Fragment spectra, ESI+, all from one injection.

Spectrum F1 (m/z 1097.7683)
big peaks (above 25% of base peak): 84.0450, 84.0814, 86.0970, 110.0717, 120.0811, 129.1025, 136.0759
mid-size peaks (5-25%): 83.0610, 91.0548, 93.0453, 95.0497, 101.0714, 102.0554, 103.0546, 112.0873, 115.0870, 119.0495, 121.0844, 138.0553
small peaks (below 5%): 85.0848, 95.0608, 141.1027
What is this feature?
Small ions: 138.0553 C7H8NO2+, 120.0811 C8H10N+, 115.0870 C5H11N2O+, 112.0873 C5H10N3+, 110.0717 C5H8N3+, 103.0546 C8H7+, 102.0554 C4H8NO2+, 101.0714 C4H9N2O+, 95.0497 C6H7O+, 93.0453 C5H5N2+, 91.0548 C7H7+, 86.0970 C5H12N+, 84.0814 C5H10N+, 84.0450 C4H6NO+, 83.0610 C4H7N2+. Commonly read as 120.0811 (phenylalanine immonium), 110.0717 (histidine immonium), 91.0548 (benzyl or tropylium), though other structures fit. Formula: undetermined. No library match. Elutes at 149 s.

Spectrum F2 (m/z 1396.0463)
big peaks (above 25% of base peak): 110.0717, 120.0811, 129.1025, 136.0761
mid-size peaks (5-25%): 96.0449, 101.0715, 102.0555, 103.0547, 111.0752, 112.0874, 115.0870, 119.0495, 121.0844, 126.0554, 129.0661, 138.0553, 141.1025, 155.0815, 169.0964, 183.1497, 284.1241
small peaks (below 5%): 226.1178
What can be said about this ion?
Small ions: 138.0553 C7H8NO2+, 136.0761 C8H10NO+, 129.1025 C6H13N2O+, 129.0661 C5H9N2O2+, 126.0554 C6H8NO2+, 120.0811 C8H10N+, 115.0870 C5H11N2O+, 112.0874 C5H10N3+, 110.0717 C5H8N3+, 103.0547 C8H7+, 102.0555 C4H8NO2+, 101.0715 C4H9N2O+, 96.0449 C5H6NO+. Commonly read as 136.0761 (tyrosine immonium), 120.0811 (phenylalanine immonium), 110.0717 (histidine immonium), though other structures fit. Formula: undetermined. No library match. Elutes at 150 s.

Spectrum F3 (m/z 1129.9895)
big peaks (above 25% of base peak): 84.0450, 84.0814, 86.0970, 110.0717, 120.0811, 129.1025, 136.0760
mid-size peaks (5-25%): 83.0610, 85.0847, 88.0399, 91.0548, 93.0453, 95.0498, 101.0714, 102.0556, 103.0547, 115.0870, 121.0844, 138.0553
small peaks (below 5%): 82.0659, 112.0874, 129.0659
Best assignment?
Small ions: 120.0811 C8H10N+, 115.0870 C5H11N2O+, 110.0717 C5H8N3+, 103.0547 C8H7+, 102.0556 C4H8NO2+, 101.0714 C4H9N2O+, 95.0498 C6H7O+, 93.0453 C5H5N2+, 91.0548 C7H7+, 88.0399 C3H6NO2+, 86.0970 C5H12N+, 84.0814 C5H10N+, 84.0450 C4H6NO+, 83.0610 C4H7N2+. Commonly read as 120.0811 (phenylalanine immonium), 110.0717 (histidine immonium), 91.0548 (benzyl or tropylium), though other structures fit. Formula: undetermined. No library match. Elutes at 150 s.

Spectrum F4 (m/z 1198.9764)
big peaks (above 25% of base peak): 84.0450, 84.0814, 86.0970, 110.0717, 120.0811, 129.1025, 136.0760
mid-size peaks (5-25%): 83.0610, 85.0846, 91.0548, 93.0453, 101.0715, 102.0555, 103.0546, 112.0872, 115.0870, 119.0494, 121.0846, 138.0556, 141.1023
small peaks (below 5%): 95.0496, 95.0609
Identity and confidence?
Small ions: 138.0556 C7H8NO2+, 120.0811 C8H10N+, 115.0870 C5H11N2O+, 112.0872 C5H10N3+, 110.0717 C5H8N3+, 103.0546 C8H7+, 102.0555 C4H8NO2+, 101.0715 C4H9N2O+, 93.0453 C5H5N2+, 91.0548 C7H7+, 86.0970 C5H12N+, 84.0814 C5H10N+, 84.0450 C4H6NO+, 83.0610 C4H7N2+. Commonly read as 120.0811 (phenylalanine immonium), 110.0717 (histidine immonium), 91.0548 (benzyl or tropylium), though other structures fit. Formula: undetermined. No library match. Elutes at 150 s.

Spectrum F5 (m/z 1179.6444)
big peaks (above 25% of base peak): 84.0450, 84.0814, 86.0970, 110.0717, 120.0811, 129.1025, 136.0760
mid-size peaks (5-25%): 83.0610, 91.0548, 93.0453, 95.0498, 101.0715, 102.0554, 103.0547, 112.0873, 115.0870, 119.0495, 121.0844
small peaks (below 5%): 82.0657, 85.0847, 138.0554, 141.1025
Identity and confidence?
Small ions: 136.0760 C8H10NO+, 120.0811 C8H10N+, 115.0870 C5H11N2O+, 112.0873 C5H10N3+, 110.0717 C5H8N3+, 103.0547 C8H7+, 102.0554 C4H8NO2+, 101.0715 C4H9N2O+, 95.0498 C6H7O+, 93.0453 C5H5N2+, 91.0548 C7H7+, 86.0970 C5H12N+, 84.0814 C5H10N+, 84.0450 C4H6NO+, 83.0610 C4H7N2+. Commonly read as 136.0760 (tyrosine immonium), 120.0811 (phenylalanine immonium), 110.0717 (histidine immonium), though other structures fit. Formula: undetermined. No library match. Elutes at 150 s.

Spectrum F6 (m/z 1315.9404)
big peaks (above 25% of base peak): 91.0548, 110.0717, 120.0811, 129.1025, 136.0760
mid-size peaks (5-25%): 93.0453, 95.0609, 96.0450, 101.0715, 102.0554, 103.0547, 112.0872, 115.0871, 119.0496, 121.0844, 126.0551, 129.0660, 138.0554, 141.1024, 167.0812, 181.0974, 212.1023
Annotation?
Small ions: 138.0554 C7H8NO2+, 136.0760 C8H10NO+, 129.0660 C5H9N2O2+, 120.0811 C8H10N+, 115.0871 C5H11N2O+, 112.0872 C5H10N3+, 110.0717 C5H8N3+, 103.0547 C8H7+, 102.0554 C4H8NO2+, 101.0715 C4H9N2O+, 96.0450 C5H6NO+, 95.0609 C5H7N2+, 93.0453 C5H5N2+, 91.0548 C7H7+. Commonly read as 136.0760 (tyrosine immonium), 120.0811 (phenylalanine immonium), 110.0717 (histidine immonium), though other structures fit. Formula: undetermined. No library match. Elutes at 151 s.

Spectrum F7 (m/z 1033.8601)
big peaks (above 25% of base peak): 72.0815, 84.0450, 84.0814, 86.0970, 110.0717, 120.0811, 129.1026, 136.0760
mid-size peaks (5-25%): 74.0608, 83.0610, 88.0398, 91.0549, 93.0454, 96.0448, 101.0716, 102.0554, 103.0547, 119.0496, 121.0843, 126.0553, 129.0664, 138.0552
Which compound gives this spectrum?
Small ions: 129.1026 C6H13N2O+, 129.0664 C5H9N2O2+, 126.0553 C6H8NO2+, 120.0811 C8H10N+, 110.0717 C5H8N3+, 103.0547 C8H7+, 102.0554 C4H8NO2+, 101.0716 C4H9N2O+, 96.0448 C5H6NO+, 93.0454 C5H5N2+, 91.0549 C7H7+, 88.0398 C3H6NO2+, 86.0970 C5H12N+, 84.0814 C5H10N+, 84.0450 C4H6NO+, 83.0610 C4H7N2+, 74.0608 C3H8NO+, 72.0815 C4H10N+. Commonly read as 120.0811 (phenylalanine immonium), 110.0717 (histidine immonium), 91.0549 (benzyl or tropylium), though other structures fit. Formula: undetermined. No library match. Elutes at 151 s.

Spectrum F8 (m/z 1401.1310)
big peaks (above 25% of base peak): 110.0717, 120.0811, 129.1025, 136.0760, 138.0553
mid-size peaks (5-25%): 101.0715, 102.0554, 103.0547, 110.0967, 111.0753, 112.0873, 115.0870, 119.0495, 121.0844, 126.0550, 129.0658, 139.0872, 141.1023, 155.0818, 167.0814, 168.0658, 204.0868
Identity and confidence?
Small ions: 139.0872 C7H11N2O+, 129.0658 C5H9N2O2+, 120.0811 C8H10N+, 115.0870 C5H11N2O+, 112.0873 C5H10N3+, 110.0967 C7H12N+, 110.0717 C5H8N3+, 103.0547 C8H7+, 102.0554 C4H8NO2+, 101.0715 C4H9N2O+. Commonly read as 120.0811 (phenylalanine immonium), 110.0717 (histidine immonium), though other structures fit. Formula: undetermined. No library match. Elutes at 151 s.

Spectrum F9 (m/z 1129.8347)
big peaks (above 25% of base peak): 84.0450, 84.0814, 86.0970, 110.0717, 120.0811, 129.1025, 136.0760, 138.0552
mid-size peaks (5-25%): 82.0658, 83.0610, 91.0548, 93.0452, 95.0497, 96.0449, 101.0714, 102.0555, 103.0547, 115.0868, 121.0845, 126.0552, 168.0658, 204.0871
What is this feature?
Small ions: 120.0811 C8H10N+, 115.0868 C5H11N2O+, 110.0717 C5H8N3+, 103.0547 C8H7+, 102.0555 C4H8NO2+, 101.0714 C4H9N2O+, 96.0449 C5H6NO+, 95.0497 C6H7O+, 93.0452 C5H5N2+, 91.0548 C7H7+, 86.0970 C5H12N+, 84.0814 C5H10N+, 84.0450 C4H6NO+, 83.0610 C4H7N2+, 82.0658 C5H8N+. Commonly read as 120.0811 (phenylalanine immonium), 110.0717 (histidine immonium), 91.0548 (benzyl or tropylium), though other structures fit. Formula: undetermined. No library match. Elutes at 151 s.

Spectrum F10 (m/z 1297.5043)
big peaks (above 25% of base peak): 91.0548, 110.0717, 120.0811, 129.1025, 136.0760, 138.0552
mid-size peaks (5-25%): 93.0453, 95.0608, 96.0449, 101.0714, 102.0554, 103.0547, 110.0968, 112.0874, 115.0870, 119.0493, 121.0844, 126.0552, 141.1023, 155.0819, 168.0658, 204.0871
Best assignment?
Small ions: 120.0811 C8H10N+, 115.0870 C5H11N2O+, 112.0874 C5H10N3+, 110.0968 C7H12N+, 110.0717 C5H8N3+, 103.0547 C8H7+, 102.0554 C4H8NO2+, 101.0714 C4H9N2O+, 96.0449 C5H6NO+, 95.0608 C5H7N2+, 93.0453 C5H5N2+, 91.0548 C7H7+. Commonly read as 120.0811 (phenylalanine immonium), 110.0717 (histidine immonium), 91.0548 (benzyl or tropylium), though other structures fit. Formula: undetermined. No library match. Elutes at 152 s.

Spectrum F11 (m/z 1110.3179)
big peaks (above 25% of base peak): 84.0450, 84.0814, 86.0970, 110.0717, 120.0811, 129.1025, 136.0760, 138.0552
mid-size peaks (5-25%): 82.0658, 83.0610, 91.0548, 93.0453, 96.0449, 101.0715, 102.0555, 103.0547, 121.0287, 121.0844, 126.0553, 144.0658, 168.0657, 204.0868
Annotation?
Small ions: 144.0658 C6H10NO3+, 136.0760 C8H10NO+, 126.0553 C6H8NO2+, 120.0811 C8H10N+, 110.0717 C5H8N3+, 103.0547 C8H7+, 102.0555 C4H8NO2+, 101.0715 C4H9N2O+, 96.0449 C5H6NO+, 93.0453 C5H5N2+, 91.0548 C7H7+, 86.0970 C5H12N+, 84.0814 C5H10N+, 84.0450 C4H6NO+, 83.0610 C4H7N2+, 82.0658 C5H8N+. Commonly read as 136.0760 (tyrosine immonium), 120.0811 (phenylalanine immonium), 110.0717 (histidine immonium), though other structures fit. Formula: undetermined. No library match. Elutes at 153 s.

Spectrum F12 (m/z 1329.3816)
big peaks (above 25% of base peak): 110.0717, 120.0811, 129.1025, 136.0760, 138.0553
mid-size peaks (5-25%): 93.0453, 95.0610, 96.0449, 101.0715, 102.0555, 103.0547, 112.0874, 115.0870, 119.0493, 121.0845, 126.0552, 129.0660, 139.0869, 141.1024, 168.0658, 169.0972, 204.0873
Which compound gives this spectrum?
Small ions: 136.0760 C8H10NO+, 129.0660 C5H9N2O2+, 120.0811 C8H10N+, 115.0870 C5H11N2O+, 112.0874 C5H10N3+, 110.0717 C5H8N3+, 103.0547 C8H7+, 102.0555 C4H8NO2+, 101.0715 C4H9N2O+, 96.0449 C5H6NO+, 95.0610 C5H7N2+, 93.0453 C5H5N2+. Commonly read as 136.0760 (tyrosine immonium), 120.0811 (phenylalanine immonium), 110.0717 (histidine immonium), though other structures fit. Formula: undetermined. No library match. Elutes at 153 s.

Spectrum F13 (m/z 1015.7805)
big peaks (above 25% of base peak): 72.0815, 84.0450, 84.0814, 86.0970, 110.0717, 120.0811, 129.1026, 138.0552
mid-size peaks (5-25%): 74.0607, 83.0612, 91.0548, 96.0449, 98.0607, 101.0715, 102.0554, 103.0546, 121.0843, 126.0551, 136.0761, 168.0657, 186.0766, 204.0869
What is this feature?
Small ions: 136.0761 C8H10NO+, 129.1026 C6H13N2O+, 120.0811 C8H10N+, 110.0717 C5H8N3+, 103.0546 C8H7+, 102.0554 C4H8NO2+, 101.0715 C4H9N2O+, 98.0607 C5H8NO+, 96.0449 C5H6NO+, 91.0548 C7H7+, 86.0970 C5H12N+, 84.0814 C5H10N+, 84.0450 C4H6NO+, 83.0612 C4H7N2+, 74.0607 C3H8NO+, 72.0815 C4H10N+. Commonly read as 136.0761 (tyrosine immonium), 120.0811 (phenylalanine immonium), 110.0717 (histidine immonium), though other structures fit. Formula: undetermined. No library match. Elutes at 154 s.

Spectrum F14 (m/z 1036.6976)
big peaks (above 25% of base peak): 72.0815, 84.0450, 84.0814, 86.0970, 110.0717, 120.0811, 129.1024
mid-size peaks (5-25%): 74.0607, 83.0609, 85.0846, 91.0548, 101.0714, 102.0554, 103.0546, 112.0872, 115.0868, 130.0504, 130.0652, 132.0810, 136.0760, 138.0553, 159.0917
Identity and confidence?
Small ions: 159.0917 C10H11N2+, 138.0553 C7H8NO2+, 136.0760 C8H10NO+, 132.0810 C9H10N+, 130.0652 C9H8N+, 130.0504 C5H8NO3+, 120.0811 C8H10N+, 115.0868 C5H11N2O+, 112.0872 C5H10N3+, 110.0717 C5H8N3+, 103.0546 C8H7+, 102.0554 C4H8NO2+, 101.0714 C4H9N2O+, 91.0548 C7H7+, 86.0970 C5H12N+, 84.0814 C5H10N+, 84.0450 C4H6NO+, 83.0609 C4H7N2+, 74.0607 C3H8NO+, 72.0815 C4H10N+. Commonly read as 136.0760 (tyrosine immonium), 120.0811 (phenylalanine immonium), 110.0717 (histidine immonium), though other structures fit. Formula: undetermined. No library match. Elutes at 155 s.

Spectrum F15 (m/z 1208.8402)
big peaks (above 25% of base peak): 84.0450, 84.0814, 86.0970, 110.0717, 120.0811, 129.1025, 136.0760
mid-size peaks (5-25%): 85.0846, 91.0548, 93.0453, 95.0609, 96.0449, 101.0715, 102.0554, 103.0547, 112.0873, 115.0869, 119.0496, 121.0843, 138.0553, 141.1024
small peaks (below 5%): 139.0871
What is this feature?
Small ions: 138.0553 C7H8NO2+, 120.0811 C8H10N+, 115.0869 C5H11N2O+, 112.0873 C5H10N3+, 110.0717 C5H8N3+, 103.0547 C8H7+, 102.0554 C4H8NO2+, 101.0715 C4H9N2O+, 96.0449 C5H6NO+, 95.0609 C5H7N2+, 93.0453 C5H5N2+, 91.0548 C7H7+, 86.0970 C5H12N+, 84.0814 C5H10N+, 84.0450 C4H6NO+. Commonly read as 120.0811 (phenylalanine immonium), 110.0717 (histidine immonium), 91.0548 (benzyl or tropylium), though other structures fit. Formula: undetermined. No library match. Elutes at 155 s.

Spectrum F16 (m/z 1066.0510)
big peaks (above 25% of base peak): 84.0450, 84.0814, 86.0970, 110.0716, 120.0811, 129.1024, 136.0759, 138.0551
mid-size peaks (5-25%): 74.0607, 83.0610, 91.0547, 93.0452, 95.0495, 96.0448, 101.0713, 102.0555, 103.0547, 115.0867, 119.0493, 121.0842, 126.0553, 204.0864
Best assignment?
Small ions: 126.0553 C6H8NO2+, 120.0811 C8H10N+, 115.0867 C5H11N2O+, 110.0716 C5H8N3+, 103.0547 C8H7+, 102.0555 C4H8NO2+, 101.0713 C4H9N2O+, 96.0448 C5H6NO+, 95.0495 C6H7O+, 93.0452 C5H5N2+, 91.0547 C7H7+, 86.0970 C5H12N+, 84.0814 C5H10N+, 84.0450 C4H6NO+, 83.0610 C4H7N2+, 74.0607 C3H8NO+. Commonly read as 120.0811 (phenylalanine immonium), 110.0716 (histidine immonium), 91.0547 (benzyl or tropylium), though other structures fit. Formula: undetermined. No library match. Elutes at 161 s.

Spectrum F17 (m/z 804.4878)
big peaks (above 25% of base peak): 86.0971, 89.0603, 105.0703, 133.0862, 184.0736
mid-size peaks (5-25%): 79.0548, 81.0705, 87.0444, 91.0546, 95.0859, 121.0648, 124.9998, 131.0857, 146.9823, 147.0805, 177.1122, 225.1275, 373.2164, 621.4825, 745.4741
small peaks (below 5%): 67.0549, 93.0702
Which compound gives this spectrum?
Small ions: 131.0857 C10H11+, 105.0703 C8H9+, 95.0859 C7H11+, 91.0546 C7H7+, 89.0603 C4H9O2+, 87.0444 C4H7O2+, 86.0971 C5H12N+, 81.0705 C6H9+, 79.0548 C6H7+. Commonly read as 89.0603 (polyethylene glycol unit), though other structures fit. Formula: undetermined. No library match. Elutes at 181 s.

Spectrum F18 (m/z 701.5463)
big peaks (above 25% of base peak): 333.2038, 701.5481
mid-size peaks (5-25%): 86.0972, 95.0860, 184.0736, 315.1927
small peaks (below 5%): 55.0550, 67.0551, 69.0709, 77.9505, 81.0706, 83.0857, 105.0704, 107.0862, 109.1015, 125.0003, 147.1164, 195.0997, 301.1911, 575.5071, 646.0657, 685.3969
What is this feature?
Small ions: 109.1015 C8H13+, 107.0862 C8H11+, 105.0704 C8H9+, 95.0860 C7H11+, 86.0972 C5H12N+, 83.0857 C6H11+, 81.0706 C6H9+, 69.0709 C5H9+, 67.0551 C5H7+, 55.0550 C4H7+. Formula: undetermined. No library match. Elutes at 232 s.

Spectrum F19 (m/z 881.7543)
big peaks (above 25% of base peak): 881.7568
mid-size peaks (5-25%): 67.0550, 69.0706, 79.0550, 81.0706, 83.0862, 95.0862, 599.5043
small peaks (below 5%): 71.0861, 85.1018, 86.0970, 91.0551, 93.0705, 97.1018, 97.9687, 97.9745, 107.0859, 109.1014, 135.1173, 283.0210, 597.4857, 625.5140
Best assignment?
Small ions: 135.1173 C10H15+, 109.1014 C8H13+, 107.0859 C8H11+, 97.1018 C7H13+, 95.0862 C7H11+, 93.0705 C7H9+, 91.0551 C7H7+, 86.0970 C5H12N+, 85.1018 C6H13+, 83.0862 C6H11+, 81.0706 C6H9+, 79.0550 C6H7+, 71.0861 C5H11+, 69.0706 C5H9+, 67.0550 C5H7+. Commonly read as 91.0551 (benzyl or tropylium), though other structures fit. Formula: undetermined. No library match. Elutes at 245 s.

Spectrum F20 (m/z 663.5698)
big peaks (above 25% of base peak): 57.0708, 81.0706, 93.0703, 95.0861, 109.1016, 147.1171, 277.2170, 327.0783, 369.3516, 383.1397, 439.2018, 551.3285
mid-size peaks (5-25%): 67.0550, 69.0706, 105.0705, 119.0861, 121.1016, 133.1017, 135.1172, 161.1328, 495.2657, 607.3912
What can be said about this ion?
Likely formula C45H74O3 ([M+H]+, ion C45H75O3+). Class: Steroids and steroid derivatives. (p = 0.89). Elutes at 274 s.
Ranked candidates for C45H74O3 [M+H]+: CCCCCCCc1ccc(CCCCCCC(=O)OC2CCC3(C)C(=CCC4C3CCC3(C)C(C(C)CCCC(C)C)CCC43)C2)o1: 0.10; CCCCCc1ccc(CCCCCCCCC(=O)OC2CCC3(C)C(=CCC4C3CCC3(C)C(C(C)CCCC(C)C)CCC43)C2)o1: 0.05; CCCCCc1oc(CCCCCCC(=O)OC2CCC3(C)C(=CCC4C3CCC3(C)C(C(C)CCCC(C)C)CCC43)C2)c(C)c1C: 0.04; other: 0.81
Assigned peaks: m/z 57.0708 C4H9+; m/z 67.0550 C5H7+; m/z 69.0706 C5H9+; m/z 81.0706 C6H9+; m/z 93.0703 C7H9+; m/z 95.0861 C7H11+; m/z 105.0705 C8H9+; m/z 109.1016 C8H13+; m/z 119.0861 C9H11+; m/z 121.1016 C9H13+; m/z 133.1017 C10H13+; m/z 135.1172 C10H15+; m/z 147.1171 C11H15+; m/z 161.1328 C12H17+; m/z 277.2170 C18H29O2+; m/z 369.3516 C27H45+

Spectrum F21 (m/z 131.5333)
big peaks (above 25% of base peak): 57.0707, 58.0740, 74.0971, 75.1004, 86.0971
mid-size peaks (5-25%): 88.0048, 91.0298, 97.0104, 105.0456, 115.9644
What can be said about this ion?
Formula: undetermined. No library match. Elutes at 317 s.

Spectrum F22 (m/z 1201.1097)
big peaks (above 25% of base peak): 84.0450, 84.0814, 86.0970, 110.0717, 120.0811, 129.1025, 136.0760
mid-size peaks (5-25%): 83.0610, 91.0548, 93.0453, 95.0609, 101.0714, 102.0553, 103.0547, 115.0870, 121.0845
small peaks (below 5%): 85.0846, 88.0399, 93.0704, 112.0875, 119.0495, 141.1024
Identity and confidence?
Small ions: 136.0760 C8H10NO+, 120.0811 C8H10N+, 115.0870 C5H11N2O+, 110.0717 C5H8N3+, 103.0547 C8H7+, 102.0553 C4H8NO2+, 101.0714 C4H9N2O+, 95.0609 C5H7N2+, 93.0453 C5H5N2+, 91.0548 C7H7+, 86.0970 C5H12N+, 84.0814 C5H10N+, 84.0450 C4H6NO+, 83.0610 C4H7N2+. Commonly read as 136.0760 (tyrosine immonium), 120.0811 (phenylalanine immonium), 110.0717 (histidine immonium), though other structures fit. Formula: undetermined. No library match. Elutes at 356 s.

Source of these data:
MS platform: Q Exactive Plus
Study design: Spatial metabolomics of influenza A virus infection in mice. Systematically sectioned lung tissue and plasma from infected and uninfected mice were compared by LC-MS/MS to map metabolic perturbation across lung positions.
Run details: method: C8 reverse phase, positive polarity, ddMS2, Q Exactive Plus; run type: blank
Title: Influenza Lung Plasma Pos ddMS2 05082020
